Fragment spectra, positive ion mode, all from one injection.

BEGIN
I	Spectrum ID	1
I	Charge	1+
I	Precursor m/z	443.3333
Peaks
261.1301, 18 <C10H22NaO6+ (loss of C13H26)>; 261.1652, 1; 414.6921, 5;
443.3358, 100 <C23H48NaO6+ (precursor)>
END
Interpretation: Ion formula probably C23H48NaO6+. This scan alone may not settle the call. Elutes at 414 s.
Structure candidates for C23H48O6 [M+Na]+, most likely first: 2-[2-[2-[2-(2-tridecoxyethoxy)ethoxy]ethoxy]ethoxy]ethanol, CCCCCCCCCCCCCOCCOCCOCCOCCOCCO, p=0.22; CC(C)CCCCCCCCCCOCCOCCOCCOCCOCCO, p=0.05; CCCCCCCCCC(CCC)OCCOCCOCCOCCOCCO, p=0.05; something else, p=0.68

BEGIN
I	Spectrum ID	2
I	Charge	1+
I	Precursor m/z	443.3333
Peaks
261.1310, 19 <C10H22NaO6+ (loss of C13H26)>; 261.1662, 2; 261.2986, 7;
333.9082, 3; 443.3340, 100 <C23H48NaO6+ (precursor)>
END
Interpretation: Ion formula probably C23H48NaO6+. This scan alone may not settle the call. Elutes at 419 s.
Structure candidates for C23H48O6 [M+Na]+, most likely first: 2-[2-[2-[2-(2-tridecoxyethoxy)ethoxy]ethoxy]ethoxy]ethanol, CCCCCCCCCCCCCOCCOCCOCCOCCOCCO, p=0.22; CC(C)CCCCCCCCCCOCCOCCOCCOCCOCCO, p=0.05; CCCCCCCCCC(CCC)OCCOCCOCCOCCOCCO, p=0.05; something else, p=0.68

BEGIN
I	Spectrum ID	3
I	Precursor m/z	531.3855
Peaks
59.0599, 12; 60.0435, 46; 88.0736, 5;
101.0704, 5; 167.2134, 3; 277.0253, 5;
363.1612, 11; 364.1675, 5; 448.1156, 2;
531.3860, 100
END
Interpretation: Ion formula probably C27H56NaO8+. Another ion of the same compound would help confirm this. Elutes at 421 s.

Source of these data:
Sample origin: Thapsia garganica
Preparation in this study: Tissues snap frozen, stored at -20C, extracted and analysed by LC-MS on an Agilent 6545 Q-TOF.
Data set: Thapsia Chemical Defense
